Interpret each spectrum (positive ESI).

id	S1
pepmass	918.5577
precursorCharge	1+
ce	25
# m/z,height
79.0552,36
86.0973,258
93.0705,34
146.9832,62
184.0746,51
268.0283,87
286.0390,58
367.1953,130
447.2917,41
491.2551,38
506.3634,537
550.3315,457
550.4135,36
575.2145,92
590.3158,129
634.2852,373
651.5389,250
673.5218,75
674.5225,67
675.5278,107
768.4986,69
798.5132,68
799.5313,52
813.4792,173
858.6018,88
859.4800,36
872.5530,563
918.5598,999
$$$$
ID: Precursor loses CH2O2 to 872.5530. Low-mass fragments fit 93.0705 C7H9+, 86.0973 C5H12N+, 79.0552 C6H7+. No confident formula. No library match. It comes off at 9.9 min.

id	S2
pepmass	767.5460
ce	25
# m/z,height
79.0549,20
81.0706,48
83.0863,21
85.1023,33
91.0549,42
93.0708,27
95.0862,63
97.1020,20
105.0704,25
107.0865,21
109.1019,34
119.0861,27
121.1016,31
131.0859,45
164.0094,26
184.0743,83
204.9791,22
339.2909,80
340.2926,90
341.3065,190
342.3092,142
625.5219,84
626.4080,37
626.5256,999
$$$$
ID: Ion formula probably C43H77NO8P+. The selected precursor is its M+1 isotope peak. It comes off at 9.8 min.

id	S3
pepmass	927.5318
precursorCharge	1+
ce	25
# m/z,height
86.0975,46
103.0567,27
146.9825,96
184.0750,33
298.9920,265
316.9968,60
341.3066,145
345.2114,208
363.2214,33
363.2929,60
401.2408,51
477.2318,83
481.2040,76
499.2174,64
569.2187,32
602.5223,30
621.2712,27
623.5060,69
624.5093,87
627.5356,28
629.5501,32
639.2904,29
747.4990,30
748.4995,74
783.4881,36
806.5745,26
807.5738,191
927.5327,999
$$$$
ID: Low-mass fragments fit 86.0975 C5H12N+. No confident formula. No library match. It comes off at 9.5 min.

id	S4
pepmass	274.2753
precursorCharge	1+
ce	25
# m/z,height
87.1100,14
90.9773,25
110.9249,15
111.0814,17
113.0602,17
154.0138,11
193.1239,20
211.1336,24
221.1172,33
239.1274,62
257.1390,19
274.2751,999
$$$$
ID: Ion formula probably C16H36NO2+. It comes off at 9.8 min.

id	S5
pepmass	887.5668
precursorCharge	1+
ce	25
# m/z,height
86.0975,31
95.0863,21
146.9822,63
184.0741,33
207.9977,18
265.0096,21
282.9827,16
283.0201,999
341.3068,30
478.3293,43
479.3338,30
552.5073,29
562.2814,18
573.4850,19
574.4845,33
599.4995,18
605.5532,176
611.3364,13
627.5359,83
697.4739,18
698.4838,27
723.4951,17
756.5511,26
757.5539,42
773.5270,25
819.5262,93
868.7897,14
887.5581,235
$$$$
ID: The ion is C45H85NaO13P+. It comes off at 10.1 min.

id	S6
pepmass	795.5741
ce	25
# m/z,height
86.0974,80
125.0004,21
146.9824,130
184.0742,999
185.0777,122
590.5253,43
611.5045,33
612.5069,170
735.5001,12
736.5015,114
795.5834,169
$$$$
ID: Low-mass fragments fit 86.0974 C5H12N+. No confident formula. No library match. The spectrum may be mixed. It comes off at 9.9 min.

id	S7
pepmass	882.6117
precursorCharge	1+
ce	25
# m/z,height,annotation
81.0708,50,C6H9+
85.1021,25,
86.0974,74,
95.0864,47,C7H11+
97.1020,20,
109.1021,38,
111.1177,30,
146.9825,215,
166.2079,22,
221.1656,22,
265.2540,35,
305.9829,104,
330.7386,19,
551.5042,64,
573.4847,117,
577.5190,35,
579.5375,22,
599.5055,37,
605.5539,999,C39H73O4+
608.5590,23,
697.4788,106,
699.5367,46,C40H76O7P+
746.0665,24,
756.5533,225,
784.5738,36,
795.4954,30,
823.5305,34,
$$$$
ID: Ion C45H89NO13P+, likely [M+NH4]+ of C45H85O13P; structure open. This scan alone may not settle the call. It comes off at 10.1 min.

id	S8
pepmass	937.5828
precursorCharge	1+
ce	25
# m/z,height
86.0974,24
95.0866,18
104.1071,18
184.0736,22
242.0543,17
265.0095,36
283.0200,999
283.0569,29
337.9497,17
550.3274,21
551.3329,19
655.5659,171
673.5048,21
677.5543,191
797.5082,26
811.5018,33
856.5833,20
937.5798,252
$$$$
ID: The ion is C49H87NaO13P+. It comes off at 9.9 min.

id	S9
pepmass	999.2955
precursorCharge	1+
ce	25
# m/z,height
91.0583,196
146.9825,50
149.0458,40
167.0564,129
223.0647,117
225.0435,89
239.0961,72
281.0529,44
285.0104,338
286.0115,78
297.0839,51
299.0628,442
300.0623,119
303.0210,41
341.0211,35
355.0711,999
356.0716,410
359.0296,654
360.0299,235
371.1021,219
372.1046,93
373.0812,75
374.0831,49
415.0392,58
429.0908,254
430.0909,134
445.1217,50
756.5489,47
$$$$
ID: Reads as siloxane background ion. It comes off at 10.1 min.

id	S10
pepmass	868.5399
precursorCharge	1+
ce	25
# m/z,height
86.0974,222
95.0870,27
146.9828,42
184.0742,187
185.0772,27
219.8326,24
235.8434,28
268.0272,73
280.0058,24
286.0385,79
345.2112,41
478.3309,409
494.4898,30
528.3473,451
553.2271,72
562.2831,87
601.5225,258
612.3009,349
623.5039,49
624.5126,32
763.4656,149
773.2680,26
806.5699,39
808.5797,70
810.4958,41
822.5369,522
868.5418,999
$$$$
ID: Precursor loses CH2O2 to 822.5369. Low-mass fragments fit 86.0974 C5H12N+. No confident formula. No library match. It comes off at 9.6 min.

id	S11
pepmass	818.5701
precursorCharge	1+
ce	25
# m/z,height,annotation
86.0974,163,C5H12N+
90.9495,15,
95.0865,11,
146.9824,318,C2H5NaO4P+
158.8694,12,
184.0738,45,C10H11NNaO+
203.1812,10,
327.2901,46,
455.2567,11,
489.2402,37,
576.5089,12,
613.5231,84,
635.5037,999,
635.5991,12,
759.4966,459,
760.4882,37,
818.5715,461,C45H82NNaO8P+ (precursor)
$$$$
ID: Ion formula probably C45H82NNaO8P+. It comes off at 9.6 min.

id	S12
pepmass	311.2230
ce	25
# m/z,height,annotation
81.0709,534,C6H9+
95.0864,483,C7H11+
107.0867,210,C8H11+
109.1022,486,C8H13+
121.1021,508,C9H13+
123.0812,234,C8H11O+
123.1177,282,C9H15+
125.0970,234,C8H13O+
133.1023,188,C10H13+
135.1178,346,C10H15+
137.1331,184,C10H17+
141.1284,201,C9H17O+
142.9396,210,
147.1175,273,C11H15+
153.1289,192,C10H17O+
155.1436,230,C10H19O+
164.9215,776,
169.1228,188,C10H17O2+
183.1393,212,C11H19O2+
233.2271,202,
247.2062,301,
251.2023,206,C16H27O2+
265.2178,260,C17H29O2+
275.2010,999,
279.2314,585,
293.1792,207,
293.2129,631,C18H29O3+
311.2220,260,C18H31O4+ (precursor)
$$$$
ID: The ion is C18H31O4+. The spectrum may be mixed. It comes off at 9.8 min.

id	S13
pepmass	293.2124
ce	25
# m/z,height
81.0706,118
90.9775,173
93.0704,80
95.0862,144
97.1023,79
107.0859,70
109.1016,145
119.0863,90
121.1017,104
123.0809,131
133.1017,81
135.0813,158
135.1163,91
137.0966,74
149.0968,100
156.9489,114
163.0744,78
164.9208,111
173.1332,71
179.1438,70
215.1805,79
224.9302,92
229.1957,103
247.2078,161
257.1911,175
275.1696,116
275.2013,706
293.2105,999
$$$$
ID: Precursor loses 2 H2O to 257.1911, CH2O2 to 247.2078. Low-mass fragments fit 173.1332 C13H17+, 135.0813 C9H11O+, 133.1017 C10H13+, 121.1017 C9H13+, 119.0863 C9H11+, 109.1016 C8H13+, 107.0859 C8H11+, 97.1023 C7H13+, 95.0862 C7H11+, 93.0704 C7H9+, 81.0706 C6H9+. No confident formula. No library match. It comes off at 9.8 min.

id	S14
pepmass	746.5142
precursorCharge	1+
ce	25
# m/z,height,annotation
81.0708,40,C6H9+
82.9439,25,
83.0865,27,
89.0605,23,
93.0709,32,
95.0864,51,C7H11+
97.0657,32,
97.1021,24,
107.0866,22,
109.1020,27,
120.9670,286,
121.1022,43,C9H13+
133.1024,24,
135.1178,19,
145.9986,81,C2H6NNaO3P+
164.0091,505,C2H8NNaO4P+
176.9932,28,
184.0743,261,
185.0785,44,
279.2701,118,C19H35O+
386.2437,57,
417.2389,54,
463.2257,192,C23H37NaO6P+
583.5121,67,
605.4940,517,C39H66NaO3+
623.5065,60,
703.4711,999,C39H69NaO7P+
746.5125,711,C41H74NNaO7P+ (precursor)
$$$$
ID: Ion formula probably C41H74NNaO7P+. Likely class: Glycerophospholipids. It comes off at 10.0 min.

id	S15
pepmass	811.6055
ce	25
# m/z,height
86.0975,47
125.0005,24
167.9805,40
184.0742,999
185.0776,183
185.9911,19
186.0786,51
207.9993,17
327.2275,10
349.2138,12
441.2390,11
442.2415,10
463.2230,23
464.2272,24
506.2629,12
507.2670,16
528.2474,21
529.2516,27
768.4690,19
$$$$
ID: Lipid PC 38:4 (C46H84NO8P, [M+H]+); chains and positions are not fixed. The selected precursor is its M+1 isotope peak. It comes off at 9.5 min.

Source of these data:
Organism: Mus musculus
Acquired on: Thermo Q Exactive Plus Orbitrap
Genotype: LBP overexpression knock-in (LBP KI/KI)
Method: positive mode, reversed phase C18
Time: 16 weeks
Material: liver
Treatment: high-fat diet
Sample: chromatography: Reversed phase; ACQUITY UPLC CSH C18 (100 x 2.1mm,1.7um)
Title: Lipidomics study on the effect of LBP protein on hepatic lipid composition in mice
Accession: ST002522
